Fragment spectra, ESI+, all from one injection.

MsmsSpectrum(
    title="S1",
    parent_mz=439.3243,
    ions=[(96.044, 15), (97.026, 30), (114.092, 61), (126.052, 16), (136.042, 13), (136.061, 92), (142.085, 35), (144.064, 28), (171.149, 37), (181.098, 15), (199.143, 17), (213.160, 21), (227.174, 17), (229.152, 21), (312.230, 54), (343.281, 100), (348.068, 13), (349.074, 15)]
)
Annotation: Formula candidates: C23H43N4O4+ 0.09. Elutes at 293 s.

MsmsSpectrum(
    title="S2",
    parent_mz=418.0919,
    ions=[(134.027, 5, "C4H8NO2S+"), (149.022, 6, "C8H5O3+"), (173.059, 9, "C11H9O2+"), (201.054, 20), (205.032, 16), (233.026, 85, "C12H9O3S+ (C8H11NO4 lost)"), (234.030, 11), (235.023, 7), (251.037, 6, "C12H11O4S+ (C8H9NO3 lost)"), (275.037, 19, "C14H11O4S+ (C6H9NO3 lost)"), (285.076, 6), (299.036, 4, "C16H11O4S+ (C4H9NO3 lost)"), (316.063, 6, "C16H14NO4S+ (C4H6O3 lost)"), (317.048, 100, "C16H13O5S+ (C4H7NO2 lost)"), (318.051, 19), (319.047, 7), (334.074, 10, "C16H16NO5S+ (C4H4O2 lost)"), (418.096, 34, "precursor")]
)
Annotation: Tentative composition C20H20NO7S+. Elutes at 317 s.

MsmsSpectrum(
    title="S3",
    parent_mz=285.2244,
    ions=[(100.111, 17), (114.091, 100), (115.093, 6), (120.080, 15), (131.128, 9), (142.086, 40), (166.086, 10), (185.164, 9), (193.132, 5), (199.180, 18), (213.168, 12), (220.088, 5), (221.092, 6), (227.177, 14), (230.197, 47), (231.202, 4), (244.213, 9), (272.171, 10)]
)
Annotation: Small ions: 131.128 C5H15N4+, 100.111 C6H14N+. Elutes at 273 s.

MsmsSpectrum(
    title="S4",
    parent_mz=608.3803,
    ions=[(103.038, 4, "C4H7O3+"), (131.070, 6, "C6H11O3+"), (133.085, 100, "C6H13O3+"), (134.025, 3), (134.089, 4), (159.092, 4), (175.097, 6, "C8H15O4+"), (177.112, 45, "C8H17O4+"), (221.137, 11, "C10H21O5+"), (231.115, 4, "C18H15+"), (245.113, 12, "C15H17O3+"), (265.165, 7), (309.189, 7, "C14H29O7+"), (353.215, 3), (503.304, 3), (591.360, 22, "C26H55O14+ (NH3 lost)"), (592.363, 4), (608.385, 16, "precursor")]
)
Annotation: [M+NH4]+ of C26H54O14, probably HO-PEG13-OH, OCCOCCOCCOCCOCCOCCOCCOCCOCCOCCOCCOCCOCCO. Elutes at 306 s.
Structure candidates for C26H54O14 [M+NH4]+, most likely first: HO-PEG13-OH, OCCOCCOCCOCCOCCOCCOCCOCCOCCOCCOCCOCCOCCO (71%) | not listed (29%)

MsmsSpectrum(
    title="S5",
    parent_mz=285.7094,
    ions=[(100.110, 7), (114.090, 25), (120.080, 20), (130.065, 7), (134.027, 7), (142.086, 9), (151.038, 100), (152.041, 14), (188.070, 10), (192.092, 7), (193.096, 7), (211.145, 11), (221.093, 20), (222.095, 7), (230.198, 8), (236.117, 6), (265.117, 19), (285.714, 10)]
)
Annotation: Unassigned. Elutes at 285 s.

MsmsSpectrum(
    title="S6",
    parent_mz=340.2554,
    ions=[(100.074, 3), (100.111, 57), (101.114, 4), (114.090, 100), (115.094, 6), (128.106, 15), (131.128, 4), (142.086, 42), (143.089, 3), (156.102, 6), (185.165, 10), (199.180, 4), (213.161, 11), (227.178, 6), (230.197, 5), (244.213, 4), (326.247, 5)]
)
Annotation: Small ions: 100.111 C6H14N+. Formula candidates: C18H34N3O3+ 0.17. Elutes at 315 s.

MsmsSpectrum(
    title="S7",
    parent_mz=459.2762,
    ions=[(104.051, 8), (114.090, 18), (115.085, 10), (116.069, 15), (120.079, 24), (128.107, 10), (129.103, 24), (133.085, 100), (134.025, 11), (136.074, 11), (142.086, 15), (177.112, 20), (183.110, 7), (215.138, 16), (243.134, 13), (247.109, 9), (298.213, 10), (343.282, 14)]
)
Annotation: Small ions: 116.069 C5H10NO2+, 115.085 C5H11N2O+. Elutes at 279 s.

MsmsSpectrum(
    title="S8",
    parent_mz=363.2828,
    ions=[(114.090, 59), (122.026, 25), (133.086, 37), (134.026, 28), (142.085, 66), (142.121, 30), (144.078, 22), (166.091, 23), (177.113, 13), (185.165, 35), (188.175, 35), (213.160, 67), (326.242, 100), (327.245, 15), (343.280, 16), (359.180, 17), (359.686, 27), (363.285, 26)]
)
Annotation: Precursor loses HF to 343.280. Elutes at 318 s.

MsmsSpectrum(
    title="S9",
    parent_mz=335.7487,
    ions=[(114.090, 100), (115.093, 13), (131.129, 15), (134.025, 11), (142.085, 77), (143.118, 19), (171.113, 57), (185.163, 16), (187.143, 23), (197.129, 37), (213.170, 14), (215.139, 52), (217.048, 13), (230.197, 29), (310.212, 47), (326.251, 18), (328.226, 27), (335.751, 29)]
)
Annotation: Small ions: 131.129 C5H15N4+. Elutes at 291 s.

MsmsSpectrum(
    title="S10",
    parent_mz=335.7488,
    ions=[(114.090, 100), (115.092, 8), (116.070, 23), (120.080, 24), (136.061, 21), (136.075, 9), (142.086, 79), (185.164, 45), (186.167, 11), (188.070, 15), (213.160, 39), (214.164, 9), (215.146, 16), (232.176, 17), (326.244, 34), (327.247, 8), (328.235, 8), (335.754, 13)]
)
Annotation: Small ions: 116.070 C5H10NO2+. Elutes at 269 s.

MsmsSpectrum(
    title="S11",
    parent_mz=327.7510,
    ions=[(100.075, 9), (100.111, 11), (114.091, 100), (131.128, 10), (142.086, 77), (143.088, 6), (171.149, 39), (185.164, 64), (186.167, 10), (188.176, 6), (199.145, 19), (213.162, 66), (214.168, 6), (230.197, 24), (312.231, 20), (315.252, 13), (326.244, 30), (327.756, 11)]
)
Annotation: Small ions: 100.111 C6H14N+. Elutes at 289 s.

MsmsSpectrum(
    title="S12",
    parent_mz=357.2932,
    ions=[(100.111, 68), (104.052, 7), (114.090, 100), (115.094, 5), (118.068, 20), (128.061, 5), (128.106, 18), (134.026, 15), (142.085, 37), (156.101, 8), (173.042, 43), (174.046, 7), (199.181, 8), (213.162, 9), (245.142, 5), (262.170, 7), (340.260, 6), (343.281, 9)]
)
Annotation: Small ions: 100.111 C6H14N+. Elutes at 313 s.

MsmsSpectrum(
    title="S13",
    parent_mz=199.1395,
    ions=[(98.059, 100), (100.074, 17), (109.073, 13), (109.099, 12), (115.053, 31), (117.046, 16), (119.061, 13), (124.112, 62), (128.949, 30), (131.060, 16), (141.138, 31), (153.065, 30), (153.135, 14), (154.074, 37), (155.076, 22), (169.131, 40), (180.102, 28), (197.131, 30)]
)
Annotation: Precursor loses CH2O2 to 153.135. Small ions: 124.112 C8H14N+. Elutes at 296 s.

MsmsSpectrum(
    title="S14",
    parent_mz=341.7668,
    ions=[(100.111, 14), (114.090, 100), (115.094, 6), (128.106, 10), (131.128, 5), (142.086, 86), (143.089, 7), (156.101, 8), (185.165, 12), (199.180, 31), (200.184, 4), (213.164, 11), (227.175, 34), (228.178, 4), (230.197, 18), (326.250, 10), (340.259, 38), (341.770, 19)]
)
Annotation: Small ions: 131.128 C5H15N4+, 100.111 C6H14N+. Elutes at 310 s.

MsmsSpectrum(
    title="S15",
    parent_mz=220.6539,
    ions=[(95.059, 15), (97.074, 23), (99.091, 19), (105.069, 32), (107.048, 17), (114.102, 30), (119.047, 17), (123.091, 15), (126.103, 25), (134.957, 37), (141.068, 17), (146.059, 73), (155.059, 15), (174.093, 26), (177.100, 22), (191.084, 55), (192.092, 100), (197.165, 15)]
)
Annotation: No annotation. Elutes at 284 s.

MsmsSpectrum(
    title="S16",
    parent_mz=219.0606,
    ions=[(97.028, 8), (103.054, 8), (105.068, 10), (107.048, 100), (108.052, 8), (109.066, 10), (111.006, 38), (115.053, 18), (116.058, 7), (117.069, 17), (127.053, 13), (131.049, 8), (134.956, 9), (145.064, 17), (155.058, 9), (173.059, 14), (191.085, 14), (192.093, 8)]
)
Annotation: Formula candidates: C10H12NaO4+ 0.09. Elutes at 308 s.

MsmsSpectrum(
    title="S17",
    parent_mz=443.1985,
    ions=[(133.064, 12, "C9H9O+"), (149.059, 16, "C9H9O2+"), (159.044, 35, "C10H7O2+"), (176.056, 15), (176.070, 15, "C10H10NO2+"), (215.106, 70, "C14H15O2+"), (216.110, 10), (232.133, 100, "C14H18NO2+"), (233.117, 25, "C14H17O3+"), (233.134, 14), (250.144, 78, "C14H20NO3+ (C6H11NO6 lost)"), (251.146, 10), (268.154, 48, "C14H22NO4+ (C6H9NO5 lost)"), (390.154, 10, "C20H24NO7+ (2 H2O + NH3 lost)"), (407.181, 21, "C20H27N2O7+ (2 H2O lost)"), (408.167, 11, "C20H26NO8+ (H2O + NH3 lost)"), (425.192, 24, "C20H29N2O8+ (H2O lost)"), (443.202, 40, "precursor")]
)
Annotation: [M+H]+ of C20H30N2O9, probably Amicoumacin B, CC(C)CC(NC(=O)C(O)C(O)C(N)CC(=O)O)C(O)Cc1cccc(O)c1C(=O)O. Elutes at 310 s.
Structure candidates for C20H30N2O9 [M+H]+, most likely first: Amicoumacin B, CC(C)CC(NC(=O)C(O)C(O)C(N)CC(=O)O)C(O)Cc1cccc(O)c1C(=O)O (74%) | not listed (26%)

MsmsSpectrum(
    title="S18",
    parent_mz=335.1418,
    ions=[(100.074, 4), (100.111, 20, "C6H14N+"), (114.090, 100, "C6H12NO+"), (115.093, 6), (116.070, 2), (117.069, 6, "C9H9+"), (128.107, 3), (131.129, 4), (142.086, 38, "C7H12NO2+ (C7H15NOS2 lost)"), (143.089, 4), (171.149, 5, "C9H19N2O+ (C5H8O2S2 lost)"), (185.165, 20, "C10H21N2O+ (C4H6O2S2 lost)"), (188.175, 3), (213.162, 12), (230.197, 12), (326.249, 6)]
)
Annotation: [M+H]+ of C14H26N2O3S2; best candidate, uncertain: Lipoyllysine, NC(CCCCNC(=O)CCCCC1CCSS1)C(=O)O. A better scan would help confirm this. Elutes at 308 s.
Structure candidates for C14H26N2O3S2 [M+H]+, most likely first: Lipoyllysine, NC(CCCCNC(=O)CCCCC1CCSS1)C(=O)O (61%) | not listed (39%)

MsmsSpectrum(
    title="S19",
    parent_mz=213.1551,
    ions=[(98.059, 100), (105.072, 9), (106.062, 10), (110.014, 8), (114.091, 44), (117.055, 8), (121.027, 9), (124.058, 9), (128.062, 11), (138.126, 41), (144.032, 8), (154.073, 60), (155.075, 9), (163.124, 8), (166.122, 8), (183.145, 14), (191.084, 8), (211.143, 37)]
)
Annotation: Precursor loses CH2O to 183.145. Elutes at 301 s.

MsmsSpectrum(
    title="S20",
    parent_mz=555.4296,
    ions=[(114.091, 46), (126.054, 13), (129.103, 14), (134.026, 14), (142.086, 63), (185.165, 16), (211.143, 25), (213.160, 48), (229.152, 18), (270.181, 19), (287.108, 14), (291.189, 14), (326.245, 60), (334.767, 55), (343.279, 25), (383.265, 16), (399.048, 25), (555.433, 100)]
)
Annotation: Small ions: 129.103 C6H13N2O+. Elutes at 301 s.

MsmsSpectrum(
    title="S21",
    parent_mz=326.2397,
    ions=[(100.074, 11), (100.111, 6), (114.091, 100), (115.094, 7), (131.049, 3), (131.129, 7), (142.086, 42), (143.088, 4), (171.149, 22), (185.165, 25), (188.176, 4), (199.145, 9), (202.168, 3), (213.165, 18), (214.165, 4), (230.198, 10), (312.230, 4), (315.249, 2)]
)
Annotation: Small ions: 131.129 C5H15N4+, 100.111 C6H14N+. Formula candidates: C17H32N3O3+ 0.10. Elutes at 290 s.

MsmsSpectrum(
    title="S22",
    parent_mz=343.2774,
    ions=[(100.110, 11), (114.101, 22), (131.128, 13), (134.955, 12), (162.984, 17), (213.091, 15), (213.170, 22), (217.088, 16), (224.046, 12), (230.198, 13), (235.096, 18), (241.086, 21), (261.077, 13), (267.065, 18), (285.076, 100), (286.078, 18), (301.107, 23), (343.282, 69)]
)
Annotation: Tentative composition C16H35N6O2+. A better scan would help confirm this. Much of the strong signal is not assigned to this ion. Elutes at 300 s.

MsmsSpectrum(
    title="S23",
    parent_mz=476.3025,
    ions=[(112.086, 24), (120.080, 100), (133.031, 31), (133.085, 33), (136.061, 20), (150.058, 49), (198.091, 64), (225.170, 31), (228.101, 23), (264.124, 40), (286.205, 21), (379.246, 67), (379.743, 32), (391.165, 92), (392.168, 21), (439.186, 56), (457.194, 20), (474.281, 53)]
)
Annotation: The ion is C20H46NO11+. A better scan would help confirm this. Elutes at 281 s.

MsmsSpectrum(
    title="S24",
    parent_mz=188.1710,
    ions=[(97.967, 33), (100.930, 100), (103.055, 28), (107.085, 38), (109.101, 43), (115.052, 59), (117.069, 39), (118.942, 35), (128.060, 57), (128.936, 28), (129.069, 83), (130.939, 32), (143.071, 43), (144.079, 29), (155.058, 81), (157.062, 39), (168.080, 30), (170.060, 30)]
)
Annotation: Unknown. Elutes at 291 s.

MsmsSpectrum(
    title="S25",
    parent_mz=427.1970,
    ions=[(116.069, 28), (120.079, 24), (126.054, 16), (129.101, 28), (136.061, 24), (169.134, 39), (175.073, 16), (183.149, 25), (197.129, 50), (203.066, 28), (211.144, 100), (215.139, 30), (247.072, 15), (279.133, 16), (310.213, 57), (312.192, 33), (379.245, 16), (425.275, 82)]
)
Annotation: Small ions: 116.069 C5H10NO2+. Elutes at 280 s.

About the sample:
Source: Photorhabdus or Xenorhabdus
Instrument: impact
Preparation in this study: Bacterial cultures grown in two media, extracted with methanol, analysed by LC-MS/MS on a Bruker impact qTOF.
Extract: methanol
Method: Bruker impact qTOF LC-MS/MS
Material: bacterial culture extract
Dataset: PhotoXeno Thai screen
